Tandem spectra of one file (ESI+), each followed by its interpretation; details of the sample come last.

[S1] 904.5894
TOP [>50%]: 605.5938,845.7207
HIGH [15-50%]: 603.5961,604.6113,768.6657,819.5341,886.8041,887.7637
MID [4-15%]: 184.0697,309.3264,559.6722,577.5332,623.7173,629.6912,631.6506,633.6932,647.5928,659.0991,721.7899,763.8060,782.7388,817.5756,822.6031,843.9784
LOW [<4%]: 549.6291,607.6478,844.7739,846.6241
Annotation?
Best ion formula, uncertain: C47H87NO13P+. A better scan would help confirm this. It comes off at 3803 s.

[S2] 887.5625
TOP [>50%]: 282.9999 [C11H8O7P+],627.5463 [C38H76O4P+]
HIGH [15-50%]: 605.6002 [C44H77+]
MID [4-15%]: 184.0356,264.9803,341.3447,576.4998,602.5677,603.4952 [C38H67O5+],628.7451,645.6673,869.5036,870.4257
LOW [<4%]: 281.1966,284.0621,547.4456,575.5433,601.8273,604.6467,630.6233,631.7070,828.6708,852.6212
What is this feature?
Likely formula C47H83O13P ([M+H]+, ion C47H84O13P+). A better scan would help confirm this. (p = 0.75). It comes off at 3805 s.

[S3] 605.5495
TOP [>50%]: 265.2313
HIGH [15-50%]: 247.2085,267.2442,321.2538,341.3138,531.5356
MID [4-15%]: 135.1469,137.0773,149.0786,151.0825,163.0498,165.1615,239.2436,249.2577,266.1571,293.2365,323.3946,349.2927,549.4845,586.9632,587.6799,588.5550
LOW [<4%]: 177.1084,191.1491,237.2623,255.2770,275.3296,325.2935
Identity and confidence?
Ion formula C39H73O4+; adduct and structure open. A better scan would help confirm this. Some main peaks are unassigned, so the spectrum may be mixed. It comes off at 3809 s.

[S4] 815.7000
TOP [>50%]: 184.0012 [C3H7NO6P+]
HIGH [15-50%]: 630.6320,797.7812
MID [4-15%]: 185.0084,756.5784,757.7035,798.7105,799.7043
LOW [<4%]: 392.3689,393.3542,476.5840,477.3854,629.6250,674.6068,675.6232,772.6138,773.6631,797.0995
Which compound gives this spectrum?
Best ion formula, uncertain: C47H96N2O6P+. (p = 0.57). It comes off at 3813 s.

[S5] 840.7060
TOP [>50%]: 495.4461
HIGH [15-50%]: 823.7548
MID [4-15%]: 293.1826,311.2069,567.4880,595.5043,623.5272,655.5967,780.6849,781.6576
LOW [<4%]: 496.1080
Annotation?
Ion formula C53H94NO6+; adduct and structure open. It comes off at 3815 s.

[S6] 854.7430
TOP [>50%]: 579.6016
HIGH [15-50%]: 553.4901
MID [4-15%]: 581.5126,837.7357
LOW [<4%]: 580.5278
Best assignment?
Ion formula C51H100NO8+; adduct and structure open. A better scan would help confirm this. It comes off at 3825 s.

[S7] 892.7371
TOP [>50%]: 547.5069 [C36H67O3+]
HIGH [15-50%]: 621.5610 [C43H73O2+],875.7812
MID [4-15%]: 311.2145,593.5527,595.5038,619.5671 [C40H75O4+],647.5589 [C41H75O5+]
LOW [<4%]: 293.2082,573.5510,577.6562,591.5255,649.6547,756.6185,761.7676,833.7592,857.8217
What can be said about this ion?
Best ion formula, uncertain: C57H98NO6+. It comes off at 3826 s.

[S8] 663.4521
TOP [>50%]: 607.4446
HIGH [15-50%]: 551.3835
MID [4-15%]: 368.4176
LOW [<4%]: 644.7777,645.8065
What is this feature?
Best ion formula, uncertain: C42H64O4P+. A better scan would help confirm this. It comes off at 3833 s.

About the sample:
Species: Homo sapiens
MS platform: LTQ Orbitrap Velos
Preparation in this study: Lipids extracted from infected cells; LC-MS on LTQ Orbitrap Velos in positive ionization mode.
Strain: 2B4
Treatment: mock infection
Time: 12 h post-infection
Material: cells
Dose: MOI 5
Method: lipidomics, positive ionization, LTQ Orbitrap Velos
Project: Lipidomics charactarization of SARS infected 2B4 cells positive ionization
Keywords: proteomics
